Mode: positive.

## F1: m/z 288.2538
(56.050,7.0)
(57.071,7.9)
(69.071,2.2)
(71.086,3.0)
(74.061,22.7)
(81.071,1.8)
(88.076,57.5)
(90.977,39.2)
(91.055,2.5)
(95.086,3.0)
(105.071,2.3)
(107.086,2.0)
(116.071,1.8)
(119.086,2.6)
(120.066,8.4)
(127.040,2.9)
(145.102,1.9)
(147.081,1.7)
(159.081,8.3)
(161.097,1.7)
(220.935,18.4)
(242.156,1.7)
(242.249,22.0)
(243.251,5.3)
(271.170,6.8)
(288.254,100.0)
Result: Ion C16H34NO3+, likely [M+H]+ of C16H33NO3; structure open. Likely class: Carboxylic acids and derivatives. Estimated probability 0.90. RT 19.2 min.
Peak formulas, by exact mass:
56.050 C3H6N+
57.071 C4H9+
71.086 C5H11+
74.061 C3H8NO+
88.076 C4H10NO+
91.055 C7H7+
95.086 C7H11+
119.086 C9H11+
120.066 C4H10NO3+
242.249 C15H32NO+ loss of CH2O2
288.254 C16H34NO3+ (precursor)
Possible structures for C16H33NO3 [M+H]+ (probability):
2-[dodecyl(2-hydroxyethyl)amino]acetic acid, CCCCCCCCCCCCN(CCO)CC(=O)O (0.25)
none of these (0.75)

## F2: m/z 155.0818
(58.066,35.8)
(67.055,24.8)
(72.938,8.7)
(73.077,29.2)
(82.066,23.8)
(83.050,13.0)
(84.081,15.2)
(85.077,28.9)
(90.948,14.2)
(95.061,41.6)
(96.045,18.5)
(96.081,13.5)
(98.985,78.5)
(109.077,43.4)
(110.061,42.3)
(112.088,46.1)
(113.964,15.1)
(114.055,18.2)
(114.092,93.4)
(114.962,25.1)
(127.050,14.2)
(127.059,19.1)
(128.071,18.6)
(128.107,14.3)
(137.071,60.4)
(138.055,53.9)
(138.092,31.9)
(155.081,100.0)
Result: The ion is C7H11N2O2+. Estimated probability 0.99. RT 19.2 min.
Peak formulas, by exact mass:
58.066 C3H8N+ loss of C4H3NO2
67.055 C5H7+ loss of C2H4N2O2
73.077 C3H9N2+ loss of C4H2O2
82.066 C5H8N+ loss of C2H3NO2
83.050 C5H7O+ loss of C2H4N2O
84.081 C5H10N+ loss of C2HNO2
85.077 C4H9N2+ loss of C3H2O2
95.061 C5H7N2+ loss of C2H4O2
96.045 C5H6NO+ loss of C2H5NO
96.081 C6H10N+ loss of CHNO2
109.077 C6H9N2+ loss of CH2O2
110.061 C6H8NO+ loss of CH3NO
114.055 C5H8NO2+ loss of C2H3N
127.050 C5H7N2O2+ loss of C2H4
128.071 C6H10NO2+ loss of HCN
137.071 C7H9N2O+ loss of H2O
138.055 C7H8NO2+ loss of NH3
155.081 C7H11N2O2+ (precursor)

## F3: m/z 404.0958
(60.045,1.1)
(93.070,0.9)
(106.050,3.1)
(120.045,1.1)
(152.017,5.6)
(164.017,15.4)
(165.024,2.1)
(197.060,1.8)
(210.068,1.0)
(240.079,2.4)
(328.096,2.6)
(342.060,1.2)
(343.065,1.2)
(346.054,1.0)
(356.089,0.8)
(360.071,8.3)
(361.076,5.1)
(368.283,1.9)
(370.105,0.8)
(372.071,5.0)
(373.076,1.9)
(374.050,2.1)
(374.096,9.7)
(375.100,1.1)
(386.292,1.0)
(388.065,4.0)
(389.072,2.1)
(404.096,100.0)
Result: Best ion formula, uncertain: C23H18NO4S+. Estimated probability 0.56. RT 19.2 min.
Peak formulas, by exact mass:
60.045 C2H6NO+
93.070 C7H9+
106.050 C3H8NO3+
120.045 C7H6NO+
152.017 C7H6NOS+
164.017 C8H6NOS+
240.079 C15H12O3+•
342.060 C21H12NO2S+ loss of C2H6O2
360.071 C21H14NO3S+ loss of C2H4O
372.071 C22H14NO3S+ loss of CH4O
374.050 C21H12NO4S+ loss of C2H6
388.065 C22H14NO4S+ loss of CH4
404.096 C23H18NO4S+ (precursor)

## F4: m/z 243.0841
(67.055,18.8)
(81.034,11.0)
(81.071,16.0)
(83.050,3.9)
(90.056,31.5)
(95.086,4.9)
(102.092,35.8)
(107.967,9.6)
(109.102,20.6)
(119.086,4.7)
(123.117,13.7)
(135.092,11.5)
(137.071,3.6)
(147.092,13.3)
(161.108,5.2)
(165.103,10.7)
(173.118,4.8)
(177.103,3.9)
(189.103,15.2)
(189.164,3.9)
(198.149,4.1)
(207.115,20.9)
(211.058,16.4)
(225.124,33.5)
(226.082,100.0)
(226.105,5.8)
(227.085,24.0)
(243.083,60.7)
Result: Mass differences fit CH4O to 211.058. Low-mass fragments fit 147.092 C9H11N2+, 135.092 C8H11N2+, 90.056 C3H8NO2+, 81.071 C6H9+, 81.034 C5H5O+. No confident formula. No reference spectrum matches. RT 19.2 min.

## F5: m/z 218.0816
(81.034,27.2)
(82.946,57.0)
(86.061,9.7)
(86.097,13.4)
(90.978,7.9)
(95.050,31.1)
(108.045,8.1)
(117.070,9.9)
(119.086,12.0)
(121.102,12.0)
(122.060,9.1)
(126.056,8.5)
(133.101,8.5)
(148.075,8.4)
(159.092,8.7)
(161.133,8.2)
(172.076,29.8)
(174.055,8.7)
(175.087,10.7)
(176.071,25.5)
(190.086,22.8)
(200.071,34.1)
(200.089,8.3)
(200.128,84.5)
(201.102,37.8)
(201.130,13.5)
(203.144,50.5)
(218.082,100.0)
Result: The ion is C12H12NO3+. This ion alone may not settle the call. RT 19.2 min.

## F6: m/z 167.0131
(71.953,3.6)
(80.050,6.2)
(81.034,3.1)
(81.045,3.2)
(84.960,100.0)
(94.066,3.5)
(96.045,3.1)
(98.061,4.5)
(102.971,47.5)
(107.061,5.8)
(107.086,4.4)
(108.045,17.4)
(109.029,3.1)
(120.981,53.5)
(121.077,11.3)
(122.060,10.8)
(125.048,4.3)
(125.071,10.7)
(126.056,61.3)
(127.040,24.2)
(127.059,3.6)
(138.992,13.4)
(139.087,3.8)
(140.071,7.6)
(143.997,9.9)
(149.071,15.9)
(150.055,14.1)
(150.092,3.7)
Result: Likely calcium adduct ion: CaC5H7N2O2+. Estimated probability 0.65. RT 19.2 min.

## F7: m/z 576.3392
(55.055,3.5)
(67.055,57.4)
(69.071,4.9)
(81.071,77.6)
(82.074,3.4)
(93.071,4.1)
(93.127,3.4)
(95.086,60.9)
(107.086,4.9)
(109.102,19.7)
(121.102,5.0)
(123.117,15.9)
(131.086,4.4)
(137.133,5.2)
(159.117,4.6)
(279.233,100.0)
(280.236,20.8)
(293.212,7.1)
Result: Best ion formula, uncertain: C28H50NO11+. This ion alone may not settle the call. Estimated probability 0.55. RT 19.2 min.
Peak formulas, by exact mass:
67.055 C5H7+
69.071 C5H9+
81.071 C6H9+
93.071 C7H9+
95.086 C7H11+
107.086 C8H11+
109.102 C8H13+
121.102 C9H13+
123.117 C9H15+
131.086 C10H11+
137.133 C10H17+
159.117 C12H15+
279.233 C18H31O2+
293.212 C18H29O3+

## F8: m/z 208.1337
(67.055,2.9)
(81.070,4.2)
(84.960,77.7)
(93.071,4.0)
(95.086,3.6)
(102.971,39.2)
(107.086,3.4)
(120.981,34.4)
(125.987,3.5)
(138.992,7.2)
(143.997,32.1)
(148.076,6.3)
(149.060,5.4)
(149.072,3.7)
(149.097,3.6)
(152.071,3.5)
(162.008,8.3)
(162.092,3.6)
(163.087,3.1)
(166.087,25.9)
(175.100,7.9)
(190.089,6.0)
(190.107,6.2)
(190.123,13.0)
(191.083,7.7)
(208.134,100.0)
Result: Best ion formula, uncertain: C12H18NO2+. The call may need more than this one scan. Some main peaks are unassigned, so the spectrum may be mixed. RT 19.3 min.

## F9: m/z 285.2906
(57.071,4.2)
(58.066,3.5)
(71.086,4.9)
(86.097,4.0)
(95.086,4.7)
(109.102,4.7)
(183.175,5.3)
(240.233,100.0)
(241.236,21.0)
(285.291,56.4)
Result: Likely N-[3-(Dimethylamino)propyl]dodecanamide, CCCCCCCCCCCC(=O)NCCCN(C)C or a close isomer (C17H36N2O, [M+H]+). Estimated probability 0.89. RT 19.3 min.
Peak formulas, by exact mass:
57.071 C4H9+
71.086 C5H11+
86.097 C5H12N+
95.086 C7H11+
109.102 C8H13+
183.175 C12H23O+
240.233 C15H30NO+ loss of C2H7N
285.291 C17H37N2O+ (precursor)
Possible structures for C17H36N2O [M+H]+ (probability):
N-[3-(Dimethylamino)propyl]dodecanamide, CCCCCCCCCCCC(=O)NCCCN(C)C (0.89)
none of these (0.11)

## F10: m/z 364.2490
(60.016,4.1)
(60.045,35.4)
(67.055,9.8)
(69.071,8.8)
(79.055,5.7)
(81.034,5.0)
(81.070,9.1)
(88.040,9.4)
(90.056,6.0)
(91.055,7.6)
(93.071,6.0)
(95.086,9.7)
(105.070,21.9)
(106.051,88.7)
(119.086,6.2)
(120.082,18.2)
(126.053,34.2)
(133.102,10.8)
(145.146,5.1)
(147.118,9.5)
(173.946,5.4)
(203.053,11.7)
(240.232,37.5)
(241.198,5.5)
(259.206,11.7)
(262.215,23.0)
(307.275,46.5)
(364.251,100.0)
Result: Best ion formula, uncertain: C21H34NO4+. Estimated probability 0.69. RT 19.3 min.
Peak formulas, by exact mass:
60.045 C2H6NO+
67.055 C5H7+
69.071 C5H9+
79.055 C6H7+
81.034 C5H5O+
81.070 C6H9+
88.040 C3H6NO2+
90.056 C3H8NO2+
91.055 C7H7+
93.071 C7H9+
95.086 C7H11+
105.070 C8H9+
106.051 C3H8NO3+
119.086 C9H11+
120.082 C8H10N+
133.102 C10H13+
147.118 C11H15+
259.206 C18H27O+
364.251 C21H34NO4+ (precursor)

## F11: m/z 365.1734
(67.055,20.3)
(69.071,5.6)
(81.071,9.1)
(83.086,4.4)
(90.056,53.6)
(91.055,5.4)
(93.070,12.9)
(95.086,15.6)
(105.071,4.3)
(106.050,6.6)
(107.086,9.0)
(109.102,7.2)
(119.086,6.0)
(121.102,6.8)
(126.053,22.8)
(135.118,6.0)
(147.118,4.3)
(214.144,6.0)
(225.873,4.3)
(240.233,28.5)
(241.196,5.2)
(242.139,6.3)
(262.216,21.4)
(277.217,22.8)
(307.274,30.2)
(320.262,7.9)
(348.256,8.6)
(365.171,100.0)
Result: The ion is C18H30KO5+. This ion alone may not settle the call. RT 19.3 min.

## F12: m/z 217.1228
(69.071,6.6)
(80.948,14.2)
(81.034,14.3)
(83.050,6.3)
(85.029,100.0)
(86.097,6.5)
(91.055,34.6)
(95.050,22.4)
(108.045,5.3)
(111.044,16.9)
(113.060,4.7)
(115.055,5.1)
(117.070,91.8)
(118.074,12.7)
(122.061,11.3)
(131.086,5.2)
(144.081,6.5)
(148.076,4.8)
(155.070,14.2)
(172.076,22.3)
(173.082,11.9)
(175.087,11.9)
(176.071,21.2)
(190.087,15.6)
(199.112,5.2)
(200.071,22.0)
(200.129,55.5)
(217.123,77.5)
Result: Best ion formula, uncertain: C14H17O2+. Estimated probability 0.85. RT 19.3 min.
Peak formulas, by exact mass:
69.071 C5H9+
81.034 C5H5O+
83.050 C5H7O+
85.029 C4H5O2+
91.055 C7H7+
95.050 C6H7O+
111.044 C6H7O2+
113.060 C6H9O2+
115.055 C9H7+
117.070 C9H9+
131.086 C10H11+ loss of C4H6O2
199.112 C14H15O+ loss of H2O
217.123 C14H17O2+ (precursor)

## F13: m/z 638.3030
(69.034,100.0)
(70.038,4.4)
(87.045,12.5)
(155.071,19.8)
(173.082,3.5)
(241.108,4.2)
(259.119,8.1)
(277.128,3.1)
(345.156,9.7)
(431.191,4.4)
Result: Likely CC(O)CC(=O)OC(C)CC(=O)OC(C)CC(=O)OC(C)CC(=O)OC(C)CC(=O)OC(C)CC(=O)OC(C)CC(=O)O (C28H44O15, [M+NH4]+). Likely class: Carboxylic acids and derivatives. Estimated probability 0.77. RT 19.4 min.
Peak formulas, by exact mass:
69.034 C4H5O+
87.045 C4H7O2+
155.071 C8H11O3+
241.108 C12H17O5+
259.119 C12H19O6+
345.156 C16H25O8+
Possible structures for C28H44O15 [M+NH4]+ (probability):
CC(O)CC(=O)OC(C)CC(=O)OC(C)CC(=O)OC(C)CC(=O)OC(C)CC(=O)OC(C)CC(=O)OC(C)CC(=O)O (0.77)
none of these (0.23)

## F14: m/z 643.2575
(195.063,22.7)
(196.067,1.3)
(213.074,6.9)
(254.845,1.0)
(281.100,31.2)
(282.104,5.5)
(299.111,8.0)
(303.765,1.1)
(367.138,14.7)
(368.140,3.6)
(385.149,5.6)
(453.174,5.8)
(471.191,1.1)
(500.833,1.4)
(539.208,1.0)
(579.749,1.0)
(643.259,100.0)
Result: Likely CC(O)CC(=O)OC(C)CC(=O)OC(C)CC(=O)OC(C)CC(=O)OC(C)CC(=O)OC(C)CC(=O)OC(C)CC(=O)O (C28H44O15, [M+Na]+). Likely class: Carboxylic acids and derivatives. Estimated probability 0.80. RT 19.4 min.
Peak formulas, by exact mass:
195.063 C8H12NaO4+
213.074 C8H14NaO5+
281.100 C12H18NaO6+
299.111 C12H20NaO7+
367.138 C16H24NaO8+
385.149 C16H26NaO9+
453.174 C20H30NaO10+
643.259 C28H44NaO15+ (precursor)
Possible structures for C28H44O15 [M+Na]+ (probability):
CC(O)CC(=O)OC(C)CC(=O)OC(C)CC(=O)OC(C)CC(=O)OC(C)CC(=O)OC(C)CC(=O)OC(C)CC(=O)O (0.80)
none of these (0.20)

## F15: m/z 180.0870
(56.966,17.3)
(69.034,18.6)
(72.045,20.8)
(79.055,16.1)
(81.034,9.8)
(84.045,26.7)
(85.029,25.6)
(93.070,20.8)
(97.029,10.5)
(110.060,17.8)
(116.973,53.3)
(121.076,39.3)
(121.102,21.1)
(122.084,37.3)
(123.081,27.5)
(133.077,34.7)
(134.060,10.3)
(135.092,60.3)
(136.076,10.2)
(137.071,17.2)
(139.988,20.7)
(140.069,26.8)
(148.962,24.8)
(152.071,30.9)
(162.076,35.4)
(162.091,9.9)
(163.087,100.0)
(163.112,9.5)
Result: Ion C6H14NO5+, likely [M+H]+ of C6H13NO5; structure open. Some main peaks are unassigned, so the spectrum may be mixed. RT 19.4 min.

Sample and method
Organism or sample type: Cyrtopodium glutiniferum
Mass spectrometer: Q Exactive Plus
Preparation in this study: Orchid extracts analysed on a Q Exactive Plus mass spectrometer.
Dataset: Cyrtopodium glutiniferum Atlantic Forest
